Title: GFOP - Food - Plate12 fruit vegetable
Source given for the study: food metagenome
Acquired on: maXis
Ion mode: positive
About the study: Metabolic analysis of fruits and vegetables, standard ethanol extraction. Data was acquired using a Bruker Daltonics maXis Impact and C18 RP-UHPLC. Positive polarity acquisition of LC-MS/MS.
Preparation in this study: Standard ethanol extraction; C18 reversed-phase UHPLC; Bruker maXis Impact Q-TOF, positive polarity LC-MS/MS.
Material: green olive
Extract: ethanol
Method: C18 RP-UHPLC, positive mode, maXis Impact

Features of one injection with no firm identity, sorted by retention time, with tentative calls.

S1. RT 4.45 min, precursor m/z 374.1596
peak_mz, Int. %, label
178.0863, 100, C10H12NO2+
314.1414, 19, 
179.0896, 16, 
374.1604, 15, C20H24NO6+ precursor
282.1127, 9, C17H16NO3+
146.0592, 9, C9H8NO+
164.0721, 8, 
134.0947, 6, 
284.0915, 6, C16H14NO4+
372.1405, 5, 
137.0582, 5, 
Annotation?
Tentative composition C20H24NO6+.

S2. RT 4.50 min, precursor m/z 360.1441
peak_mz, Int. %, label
206.0808, 100, C11H12NO3+
137.0594, 80, C8H9O2+
180.1019, 52, C10H14NO2+
360.1451, 39, C19H22NO6+ precursor
224.0933, 20, 
119.0487, 19, C8H7O+
192.0651, 19, C10H10NO3+
148.0764, 13, C9H10NO+
91.0549, 11, C7H7+
178.0860, 10, C10H12NO2+
207.0836, 10, 
138.0635, 10, 
146.0604, 6, C9H8NO+
174.0551, 6, C10H8NO2+
181.1033, 4, 
What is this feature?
Ion C19H22NO6+, likely [M+H]+ of C19H21NO6; structure open. Likely class: Phenols.

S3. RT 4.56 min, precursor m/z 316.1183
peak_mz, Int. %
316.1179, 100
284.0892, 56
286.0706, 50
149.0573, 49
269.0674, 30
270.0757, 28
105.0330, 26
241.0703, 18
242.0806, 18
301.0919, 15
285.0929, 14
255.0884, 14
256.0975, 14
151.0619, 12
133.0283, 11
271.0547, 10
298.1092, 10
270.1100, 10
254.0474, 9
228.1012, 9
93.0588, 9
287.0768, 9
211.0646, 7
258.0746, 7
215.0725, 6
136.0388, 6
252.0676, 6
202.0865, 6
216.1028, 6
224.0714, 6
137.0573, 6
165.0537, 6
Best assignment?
Ion C17H18NO5+, likely [M+H]+ of C17H17NO5; structure open.

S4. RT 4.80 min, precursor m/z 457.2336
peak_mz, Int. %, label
457.2331, 100, C25H33N2O6+ precursor
381.2170, 83, C23H29N2O3+
382.2196, 22, 
353.2229, 17, C22H29N2O2+
413.2433, 11, C24H33N2O4+
179.0936, 8, 
369.1823, 7, C21H25N2O4+
232.1324, 6, C14H18NO2+
192.1016, 5, C11H14NO2+
206.1167, 5, C12H16NO2+
354.2274, 5, 
178.0850, 5, 
207.1243, 4, 
397.2113, 4, C23H29N2O4+
165.0798, 4, 
414.2478, 4, 
220.1325, 4, C13H18NO2+
164.0712, 4, C9H10NO2+
236.1636, 4, C14H22NO2+
Identity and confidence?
Tentative composition C25H33N2O6+.

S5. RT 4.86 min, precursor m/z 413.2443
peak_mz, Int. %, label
413.2434, 100, C24H33N2O4+ precursor
236.1644, 12, C14H22NO2+
381.2169, 11, C23H29N2O3+
383.2042, 9, 
222.1489, 9, C13H20NO2+
178.0843, 5, 
339.2084, 5, 
369.1880, 5, 
259.0804, 5, 
192.1023, 4, C11H14NO2+
207.1251, 4, C12H17NO2+•
370.1843, 3, 
What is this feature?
Tentative composition C24H33N2O4+.

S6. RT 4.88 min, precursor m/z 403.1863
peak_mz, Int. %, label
178.0860, 100, C10H12NO2+
166.0856, 54, C9H12NO2+
152.0694, 52, 
146.0598, 22, C9H8NO+
329.1514, 16, 
179.0876, 14, 
343.1664, 13, C19H23N2O4+
180.0993, 7, 
151.0594, 6, C5H11O5+
134.0962, 6, C9H12N+
167.0875, 6, 
147.0403, 5, C4H7N2O4+
153.0735, 5, 
164.0737, 4, 
Best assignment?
Tentative composition C21H27N2O6+.
Chance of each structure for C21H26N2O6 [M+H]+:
- COC(=O)CCc1c(Cc2[nH]c(C=O)c(C)c2CCC(=O)OC)[nH]c(C=O)c1C, p=0.12
- not listed, p=0.88

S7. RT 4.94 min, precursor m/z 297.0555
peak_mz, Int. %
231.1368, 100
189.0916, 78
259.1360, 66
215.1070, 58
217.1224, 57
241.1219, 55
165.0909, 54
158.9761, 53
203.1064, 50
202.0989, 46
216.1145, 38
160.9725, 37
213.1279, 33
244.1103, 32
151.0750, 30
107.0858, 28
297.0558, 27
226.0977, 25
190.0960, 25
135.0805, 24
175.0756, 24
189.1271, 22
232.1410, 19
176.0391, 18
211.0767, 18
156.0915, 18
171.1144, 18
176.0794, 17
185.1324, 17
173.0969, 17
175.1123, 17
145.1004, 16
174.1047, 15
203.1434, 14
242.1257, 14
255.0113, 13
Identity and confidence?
The ion is C14H15Cl2N2O+. This scan alone may not settle the call. Much of the strong signal is not assigned to this ion.

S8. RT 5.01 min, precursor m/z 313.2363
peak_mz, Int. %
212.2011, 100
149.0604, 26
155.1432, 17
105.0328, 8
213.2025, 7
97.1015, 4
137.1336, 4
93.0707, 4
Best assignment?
Tentative composition C18H33O4+. This ion alone may not settle the call. Much of the strong signal is not assigned to this ion.

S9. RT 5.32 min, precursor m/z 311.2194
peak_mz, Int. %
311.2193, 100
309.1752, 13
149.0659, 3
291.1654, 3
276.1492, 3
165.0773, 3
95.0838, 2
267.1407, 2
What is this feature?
The ion is C16H32NaO4+. This ion alone may not settle the call.

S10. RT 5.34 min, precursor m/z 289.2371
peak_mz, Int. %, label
95.0853, 100, C7H11+
109.1013, 74, C8H13+
135.1167, 73, C10H15+
121.1012, 56, C9H13+
147.1168, 52, C11H15+
133.1001, 49, C10H13+
81.0709, 48, 
107.0853, 43, C8H11+
161.1322, 43, 
119.0852, 42, C9H11+
217.1961, 40, 
97.1016, 39, C7H13+
235.2056, 37, C16H27O+
93.0698, 36, C7H9+
83.0856, 33, C6H11+
105.0693, 28, C8H9+
123.1190, 27, 
139.1106, 23, C9H15O+
151.1115, 21, C10H15O+
149.1312, 19, 
67.0555, 18, 
69.0709, 17, 
175.1484, 17, C13H19+
153.1289, 17, 
79.0553, 15, 
91.0552, 15, 
137.0942, 13, 
165.1263, 12, 
253.2162, 12, C16H29O2+
97.0642, 12, C6H9O+
151.1484, 12, C11H19+
137.1321, 11, C10H17+
179.1444, 11, 
111.1163, 11, C8H15+
123.0823, 10, 
125.0971, 9, 
Annotation?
Ion C16H33O4+, likely [M+H]+ of C16H32O4; structure open.
Chance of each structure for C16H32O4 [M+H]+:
- 9,16-dihydroxy-palmitic acid, O=C(O)CCCCCCCC(O)CCCCCCCO, p=0.06
- 10,16-dihydroxyhexadecanoic acid, O=C(O)CCCCCCCCC(O)CCCCCCO, p=0.05
- 8,16-dihydroxyhexadecanoic acid, O=C(O)CCCCCCC(O)CCCCCCCCO, p=0.04
- not listed, p=0.85

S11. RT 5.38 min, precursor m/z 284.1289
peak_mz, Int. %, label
284.1278, 100, C17H18NO3+ precursor
269.1042, 87, C16H15NO3+•
268.0981, 74, 
254.0812, 25, C15H12NO3+
270.1043, 14, 
209.0822, 10, C14H11NO+•
210.0936, 7, 
252.1007, 7, C16H14NO2+
130.0653, 6, C9H8N+
236.0678, 5, 
255.0823, 4, 
Which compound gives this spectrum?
Tentative composition C17H18NO3+.

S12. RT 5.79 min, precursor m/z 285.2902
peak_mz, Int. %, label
240.2321, 100, C15H30NO+
241.2342, 11, 
183.1757, 11, 
285.2903, 8, C17H37N2O+ precursor
What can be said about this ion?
[M+H]+ of C17H36N2O; probably N-[3-(Dimethylamino)propyl]dodecanamide, CCCCCCCCCCCC(=O)NCCCN(C)C or a near isomer. Likely class: Fatty Acyls.
Chance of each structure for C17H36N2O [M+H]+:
- N-[3-(Dimethylamino)propyl]dodecanamide, CCCCCCCCCCCC(=O)NCCCN(C)C, p=0.90
- not listed, p=0.10

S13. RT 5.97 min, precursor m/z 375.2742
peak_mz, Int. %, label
279.2332, 100, 
261.2204, 58, C18H29O+
135.1174, 30, C10H15+
121.1004, 29, C9H13+
95.0853, 27, C7H11+
109.1016, 20, C8H13+
243.2095, 20, C18H27+
147.1176, 17, C11H15+
123.1179, 16, 
280.2367, 16, 
133.1012, 15, C10H13+
173.1317, 14, C13H17+
81.0696, 13, C6H9+
139.1106, 13, 
137.1311, 13, 
107.0845, 12, C8H11+
145.0996, 11, 
159.1171, 11, C12H15+
297.2422, 11, C18H33O3+
149.1295, 10, 
262.2230, 10, 
131.0859, 10, C10H11+
161.1317, 9, C12H17+
321.2452, 9, 
153.1266, 8, C10H17O+
155.1088, 8, 
303.2299, 7, 
195.1390, 7, 
163.1452, 7, 
111.0790, 6, 
97.0644, 6, C6H9O+
187.1445, 6, 
97.1068, 6, 
93.0712, 5, 
79.0548, 5, C6H7+
105.0697, 5, C8H9+
Best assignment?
Ion C20H39O6+, likely [M+H]+ of C20H38O6; structure open. Likely class: Fatty Acyls.

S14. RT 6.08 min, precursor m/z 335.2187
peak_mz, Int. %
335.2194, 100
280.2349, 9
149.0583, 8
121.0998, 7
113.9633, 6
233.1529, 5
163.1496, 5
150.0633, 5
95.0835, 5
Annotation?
Tentative composition C18H32NaO4+. This scan alone may not settle the call.

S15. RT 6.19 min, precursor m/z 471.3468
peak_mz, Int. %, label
201.1636, 100, C15H21+
187.1468, 61, 
205.1583, 43, C14H21O+
189.1639, 37, C14H21+
119.0857, 32, C9H11+
175.1487, 26, C13H19+
407.3295, 24, C29H43O+
177.1632, 23, C13H21+
469.3327, 22, 
133.1020, 21, C10H13+
135.1157, 21, C10H15+
159.1158, 20, C12H15+
203.1779, 20, 
147.1146, 19, 
161.1298, 18, 
215.1799, 18, C16H23+
163.1470, 18, C12H19+
145.1002, 17, C11H13+
109.1025, 15, 
423.3266, 15, C29H43O2+
202.1690, 15, 
173.1322, 15, C13H17+
121.0639, 14, C8H9O+
149.1339, 14, 
405.3212, 13, 
247.1694, 13, C16H23O2+
425.3458, 12, 
188.1500, 12, 
435.3278, 12, 
163.1147, 12, 
241.1945, 11, C18H25+
255.2131, 11, 
213.1624, 11, C16H21+
424.3285, 11, 
121.1009, 10, C9H13+
219.1721, 10, 
Annotation?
Ion C30H47O4+, likely [M+H]+ of C30H46O4; structure open. Likely class: Prenol lipids.
Chance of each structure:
- CC1(C)CCC2(C(=O)O)CCC3(C)C(=CCC4C5(C)CCC(=O)C(C)(CO)C5CCC43C)C2C1 as [M+H]+, p=0.04
- C=C(C)C1CCC2(C(=O)O)CCC3(C)C(CCC4C5(C)CCC(=O)C(C)(C)C5C(O)CC43C)C12 as [M+H]+, p=0.04
- Asiatic Acid, CC1CCC2(C(=O)O)CCC3(C)C(=CCC4C5(C)CC(O)C(O)C(C)(CO)C5CCC43C)C2C1C as [M+H-H2O]+, p=0.03
- not listed, p=0.89

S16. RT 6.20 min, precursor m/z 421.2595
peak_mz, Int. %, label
147.0432, 100, C9H7O2+
137.0611, 35, 
165.0548, 24, C9H9O3+
221.1893, 15, C15H25O+
203.1796, 14, C15H23+
123.1168, 10, C9H15+
148.0482, 8, 
109.0985, 8, 
133.1010, 8, C10H13+
307.1315, 7, 
147.1178, 6, 
139.1129, 6, 
251.2047, 6, 
138.0630, 5, 
111.1151, 5, 
95.0839, 5, 
121.0986, 5, 
119.0514, 5, 
325.1470, 5, 
239.1976, 4, 
What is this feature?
Tentative composition C24H37O6+.
